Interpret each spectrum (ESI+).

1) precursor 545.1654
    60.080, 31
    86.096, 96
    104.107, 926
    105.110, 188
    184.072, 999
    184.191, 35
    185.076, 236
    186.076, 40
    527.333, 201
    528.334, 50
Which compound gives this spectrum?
By mass alone: 104.107 C5H14NO+, 86.096 C5H12N+. Commonly read as 104.107 (choline), though other structures fit. Elutes at 15.7 min.

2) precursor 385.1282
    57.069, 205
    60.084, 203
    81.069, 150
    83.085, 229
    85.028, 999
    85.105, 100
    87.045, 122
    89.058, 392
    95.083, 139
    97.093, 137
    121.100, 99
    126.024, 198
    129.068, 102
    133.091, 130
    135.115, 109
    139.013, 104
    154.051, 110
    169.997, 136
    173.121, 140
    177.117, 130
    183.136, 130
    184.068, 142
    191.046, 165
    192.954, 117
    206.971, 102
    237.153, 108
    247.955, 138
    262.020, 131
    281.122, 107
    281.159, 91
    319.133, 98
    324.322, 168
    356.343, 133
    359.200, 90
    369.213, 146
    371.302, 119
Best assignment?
Ion formula probably C21H21O7+. This scan alone may not settle the call. Some main peaks are unassigned, so the spectrum may be mixed. Elutes at 15.7 min.

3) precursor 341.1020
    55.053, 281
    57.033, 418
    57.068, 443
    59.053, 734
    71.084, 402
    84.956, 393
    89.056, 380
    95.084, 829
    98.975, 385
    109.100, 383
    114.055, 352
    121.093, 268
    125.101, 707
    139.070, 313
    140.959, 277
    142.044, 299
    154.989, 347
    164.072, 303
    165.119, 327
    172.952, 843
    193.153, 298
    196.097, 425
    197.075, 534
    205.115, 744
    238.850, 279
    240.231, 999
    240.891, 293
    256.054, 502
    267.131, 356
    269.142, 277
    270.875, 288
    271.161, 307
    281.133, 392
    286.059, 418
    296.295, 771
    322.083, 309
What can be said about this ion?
By mass alone: 114.055 C5H8NO2+, 71.084 C5H11+, 57.033 C3H5O+, 55.053 C4H7+. Elutes at 15.8 min.

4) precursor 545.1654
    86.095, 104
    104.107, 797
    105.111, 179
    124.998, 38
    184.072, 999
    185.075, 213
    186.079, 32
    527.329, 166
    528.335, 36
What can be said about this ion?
By mass alone: 104.107 C5H14NO+, 86.095 C5H12N+. Commonly read as 104.107 (choline), though other structures fit. Elutes at 15.8 min.

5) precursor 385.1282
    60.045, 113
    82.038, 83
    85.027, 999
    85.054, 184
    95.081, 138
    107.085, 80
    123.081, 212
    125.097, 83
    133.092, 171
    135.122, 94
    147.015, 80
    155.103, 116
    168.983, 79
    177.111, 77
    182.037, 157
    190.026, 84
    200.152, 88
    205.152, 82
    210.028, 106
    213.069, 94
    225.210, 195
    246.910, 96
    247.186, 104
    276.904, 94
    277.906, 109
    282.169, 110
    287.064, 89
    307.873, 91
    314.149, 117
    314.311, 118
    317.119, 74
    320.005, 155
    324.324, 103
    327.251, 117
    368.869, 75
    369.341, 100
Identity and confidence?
Ion formula probably C21H21O7+. This scan alone may not settle the call. Some main peaks are unassigned, so the spectrum may be mixed. Elutes at 15.8 min.

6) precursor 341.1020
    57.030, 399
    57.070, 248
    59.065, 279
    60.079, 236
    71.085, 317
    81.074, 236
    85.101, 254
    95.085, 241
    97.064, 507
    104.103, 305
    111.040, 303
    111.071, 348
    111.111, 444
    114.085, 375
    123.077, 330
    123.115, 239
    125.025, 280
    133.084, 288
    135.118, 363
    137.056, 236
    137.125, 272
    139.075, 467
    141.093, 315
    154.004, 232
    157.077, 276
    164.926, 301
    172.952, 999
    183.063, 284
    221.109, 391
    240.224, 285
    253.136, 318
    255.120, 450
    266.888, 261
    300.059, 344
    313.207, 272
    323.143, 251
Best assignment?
By mass alone: 95.085 C7H11+, 85.101 C6H13+, 71.085 C5H11+, 57.070 C4H9+. Elutes at 15.8 min.

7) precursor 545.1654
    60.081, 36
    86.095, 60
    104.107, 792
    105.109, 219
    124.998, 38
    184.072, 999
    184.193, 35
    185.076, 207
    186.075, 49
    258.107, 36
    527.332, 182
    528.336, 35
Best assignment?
By mass alone: 104.107 C5H14NO+, 86.095 C5H12N+. Commonly read as 104.107 (choline), though other structures fit. Elutes at 15.8 min.

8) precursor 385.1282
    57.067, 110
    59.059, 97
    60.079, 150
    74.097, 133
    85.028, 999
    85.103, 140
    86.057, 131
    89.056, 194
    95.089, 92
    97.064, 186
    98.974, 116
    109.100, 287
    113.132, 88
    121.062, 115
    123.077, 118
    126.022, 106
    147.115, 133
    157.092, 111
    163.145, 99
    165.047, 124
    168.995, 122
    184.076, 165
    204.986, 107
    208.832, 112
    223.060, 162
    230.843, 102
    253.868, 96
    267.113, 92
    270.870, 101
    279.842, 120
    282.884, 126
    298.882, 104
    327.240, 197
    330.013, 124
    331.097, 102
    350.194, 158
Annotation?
Ion formula probably C21H21O7+. Some main peaks are unassigned, so the spectrum may be mixed. Elutes at 15.9 min.

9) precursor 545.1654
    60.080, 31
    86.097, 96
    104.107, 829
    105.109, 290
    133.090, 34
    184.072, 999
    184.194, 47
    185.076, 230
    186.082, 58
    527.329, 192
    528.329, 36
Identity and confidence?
By mass alone: 104.107 C5H14NO+, 86.097 C5H12N+. Commonly read as 104.107 (choline), though other structures fit. Elutes at 15.9 min.

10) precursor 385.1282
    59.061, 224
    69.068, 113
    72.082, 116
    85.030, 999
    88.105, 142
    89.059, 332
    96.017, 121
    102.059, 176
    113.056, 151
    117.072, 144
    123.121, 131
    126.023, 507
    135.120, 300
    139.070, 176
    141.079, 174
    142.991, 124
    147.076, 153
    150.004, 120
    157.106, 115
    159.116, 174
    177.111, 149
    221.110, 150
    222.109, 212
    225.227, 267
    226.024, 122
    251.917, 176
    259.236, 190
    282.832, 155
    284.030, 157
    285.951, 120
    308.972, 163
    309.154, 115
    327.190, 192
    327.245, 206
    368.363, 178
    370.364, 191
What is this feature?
Ion formula probably C21H21O7+. Some main peaks are unassigned, so the spectrum may be mixed. Elutes at 15.9 min.

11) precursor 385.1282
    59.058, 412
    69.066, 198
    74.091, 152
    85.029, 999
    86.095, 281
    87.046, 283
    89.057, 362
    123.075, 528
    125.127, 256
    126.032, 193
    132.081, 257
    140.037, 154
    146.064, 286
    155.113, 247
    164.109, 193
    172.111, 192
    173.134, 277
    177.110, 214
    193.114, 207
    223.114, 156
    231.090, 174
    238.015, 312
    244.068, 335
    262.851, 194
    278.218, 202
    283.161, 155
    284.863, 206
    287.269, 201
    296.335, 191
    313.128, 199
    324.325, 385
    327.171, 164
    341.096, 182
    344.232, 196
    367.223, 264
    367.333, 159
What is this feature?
By mass alone: 172.111 C12H14N+, 132.081 C9H10N+, 85.029 C4H5O2+. Elutes at 16.0 min.

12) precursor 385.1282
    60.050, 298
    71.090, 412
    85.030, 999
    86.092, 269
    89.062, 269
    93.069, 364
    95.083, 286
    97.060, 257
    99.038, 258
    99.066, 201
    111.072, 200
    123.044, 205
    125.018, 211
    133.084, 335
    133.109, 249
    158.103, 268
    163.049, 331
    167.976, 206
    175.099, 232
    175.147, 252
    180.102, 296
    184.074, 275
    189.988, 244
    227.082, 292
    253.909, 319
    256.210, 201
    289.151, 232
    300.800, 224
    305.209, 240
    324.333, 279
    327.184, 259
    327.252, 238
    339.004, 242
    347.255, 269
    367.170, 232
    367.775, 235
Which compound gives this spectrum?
Ion formula probably C21H21O7+. This scan alone may not settle the call. Some main peaks are unassigned, so the spectrum may be mixed. Elutes at 16.0 min.

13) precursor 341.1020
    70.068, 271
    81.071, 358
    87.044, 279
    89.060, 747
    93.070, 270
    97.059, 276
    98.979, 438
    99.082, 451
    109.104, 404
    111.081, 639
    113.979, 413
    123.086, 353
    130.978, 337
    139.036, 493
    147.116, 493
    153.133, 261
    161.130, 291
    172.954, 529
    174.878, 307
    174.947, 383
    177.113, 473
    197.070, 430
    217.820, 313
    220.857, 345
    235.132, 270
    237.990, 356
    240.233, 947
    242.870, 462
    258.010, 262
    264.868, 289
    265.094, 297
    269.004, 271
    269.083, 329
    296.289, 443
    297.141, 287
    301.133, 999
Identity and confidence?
By mass alone: 93.070 C7H9+, 89.060 C4H9O2+, 87.044 C4H7O2+. Commonly read as 89.060 (polyethylene glycol unit), though other structures fit. Elutes at 16.0 min.

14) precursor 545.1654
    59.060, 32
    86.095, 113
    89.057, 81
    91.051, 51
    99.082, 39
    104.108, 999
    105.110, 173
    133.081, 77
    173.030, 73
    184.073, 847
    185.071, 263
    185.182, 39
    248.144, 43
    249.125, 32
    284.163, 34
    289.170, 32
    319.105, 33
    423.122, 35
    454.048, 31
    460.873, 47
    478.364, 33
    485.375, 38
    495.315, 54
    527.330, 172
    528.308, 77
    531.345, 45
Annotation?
By mass alone: 104.108 C5H14NO+, 86.095 C5H12N+. Commonly read as 104.108 (choline), though other structures fit. Elutes at 16.1 min.

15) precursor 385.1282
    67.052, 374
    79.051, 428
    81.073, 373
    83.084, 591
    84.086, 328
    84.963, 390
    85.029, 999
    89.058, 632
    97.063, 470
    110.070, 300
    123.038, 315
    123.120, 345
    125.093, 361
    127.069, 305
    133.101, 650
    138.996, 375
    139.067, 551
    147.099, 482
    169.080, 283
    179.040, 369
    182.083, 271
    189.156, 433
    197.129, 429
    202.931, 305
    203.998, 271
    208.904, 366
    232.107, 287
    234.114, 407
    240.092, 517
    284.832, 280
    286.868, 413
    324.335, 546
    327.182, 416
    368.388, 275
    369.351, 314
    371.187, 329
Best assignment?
By mass alone: 133.101 C10H13+, 83.084 C6H11+. Elutes at 16.1 min.

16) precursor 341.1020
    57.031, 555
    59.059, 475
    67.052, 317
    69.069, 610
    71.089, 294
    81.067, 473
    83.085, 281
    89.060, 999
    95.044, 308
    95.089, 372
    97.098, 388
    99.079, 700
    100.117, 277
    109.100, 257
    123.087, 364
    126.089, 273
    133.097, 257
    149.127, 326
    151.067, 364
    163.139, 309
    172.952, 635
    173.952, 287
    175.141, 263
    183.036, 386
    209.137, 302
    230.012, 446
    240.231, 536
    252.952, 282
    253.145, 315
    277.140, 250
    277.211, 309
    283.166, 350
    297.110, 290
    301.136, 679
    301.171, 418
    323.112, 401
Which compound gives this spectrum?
Precursor loses CO2 to 297.110. By mass alone: 149.127 C6H17N2O2+, 89.060 C4H9O2+, 83.085 C6H11+, 69.069 C5H9+, 59.059 C2H7N2+. Commonly read as 89.060 (polyethylene glycol unit), though other structures fit. Elutes at 16.1 min.

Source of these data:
Organism or sample type: Homo sapiens
Instrument: 6520 Quadrupole Time-of-Flight LC/MS
Preparation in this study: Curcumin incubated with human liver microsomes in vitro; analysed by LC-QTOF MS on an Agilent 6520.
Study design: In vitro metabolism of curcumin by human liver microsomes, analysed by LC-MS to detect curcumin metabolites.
This injection: setting: in vitro incubation; treatment: curcumin; material: human liver microsomes
Data set: curcumin metabolite by human liver microsomes in vitro
Tags: curcumin, metabolite
MassIVE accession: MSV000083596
